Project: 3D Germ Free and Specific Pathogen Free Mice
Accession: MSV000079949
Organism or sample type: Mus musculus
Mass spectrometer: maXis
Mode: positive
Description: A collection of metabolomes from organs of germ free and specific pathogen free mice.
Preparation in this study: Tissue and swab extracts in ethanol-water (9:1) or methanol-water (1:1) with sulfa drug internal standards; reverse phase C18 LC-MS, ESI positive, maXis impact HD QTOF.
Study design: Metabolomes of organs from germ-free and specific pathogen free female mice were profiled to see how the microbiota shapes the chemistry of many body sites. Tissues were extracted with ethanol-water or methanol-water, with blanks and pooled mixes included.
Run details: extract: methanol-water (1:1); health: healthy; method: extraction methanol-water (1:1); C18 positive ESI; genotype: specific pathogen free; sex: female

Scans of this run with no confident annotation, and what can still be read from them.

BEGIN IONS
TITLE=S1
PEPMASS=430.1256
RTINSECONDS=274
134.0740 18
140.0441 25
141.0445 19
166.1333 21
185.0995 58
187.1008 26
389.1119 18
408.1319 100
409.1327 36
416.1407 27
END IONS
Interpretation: Small ions: 166.1333 C9H16N3+, 141.0445 C9H5N2+. No confident formula. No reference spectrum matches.

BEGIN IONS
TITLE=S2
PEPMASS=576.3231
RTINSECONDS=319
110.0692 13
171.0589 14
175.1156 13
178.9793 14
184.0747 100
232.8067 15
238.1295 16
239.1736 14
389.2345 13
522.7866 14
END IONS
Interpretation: No confident formula. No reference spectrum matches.

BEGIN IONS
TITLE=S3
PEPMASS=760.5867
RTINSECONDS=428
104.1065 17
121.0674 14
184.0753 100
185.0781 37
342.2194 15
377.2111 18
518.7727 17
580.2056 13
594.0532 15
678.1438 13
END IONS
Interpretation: Likely formula C42H82NO8P ([M+H]+, ion C42H83NO8P+).

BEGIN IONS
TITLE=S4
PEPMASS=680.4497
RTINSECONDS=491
168.0694 10
184.0743 100 C5H15NO4P+
371.2620 14 C27H33N+•
401.3002 10
503.8631 10
537.5016 11
603.8655 13
639.2166 10
677.4293 19
680.4471 11 C34H67NO10P+ (precursor)
END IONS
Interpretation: Tentatively the lipid PS 28:0 (C34H66NO10P, [M+H]+).

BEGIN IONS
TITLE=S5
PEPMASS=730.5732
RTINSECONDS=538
135.1192 13
184.0729 100 C5H15NO4P+
308.3072 17
339.2879 43 C21H39O3+
340.2910 24
364.2614 14
367.3188 21 C23H43O3+
368.3243 13
392.2899 19 C24H40O4+•
669.4120 13
END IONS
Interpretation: Best ion formula, uncertain: C41H81NO7P+. Likely class: Glycerophospholipids.

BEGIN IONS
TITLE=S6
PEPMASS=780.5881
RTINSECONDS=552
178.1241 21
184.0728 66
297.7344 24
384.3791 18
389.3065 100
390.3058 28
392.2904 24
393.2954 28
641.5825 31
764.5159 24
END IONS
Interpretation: Best ion formula, uncertain: C45H83NO7P+.

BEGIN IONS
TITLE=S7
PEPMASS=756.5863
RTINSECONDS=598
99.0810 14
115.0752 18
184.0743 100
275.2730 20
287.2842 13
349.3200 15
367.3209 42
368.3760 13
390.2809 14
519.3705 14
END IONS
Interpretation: Small ions: 99.0810 C6H11O+. No confident formula. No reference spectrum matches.

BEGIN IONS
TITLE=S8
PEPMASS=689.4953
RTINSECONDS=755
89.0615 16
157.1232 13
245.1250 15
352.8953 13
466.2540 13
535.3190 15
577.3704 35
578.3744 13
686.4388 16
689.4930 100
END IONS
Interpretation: Best ion formula, uncertain: C39H70NaO8+. This spectrum alone may not be enough to confirm it. Some main peaks are unassigned, so the spectrum may be mixed.
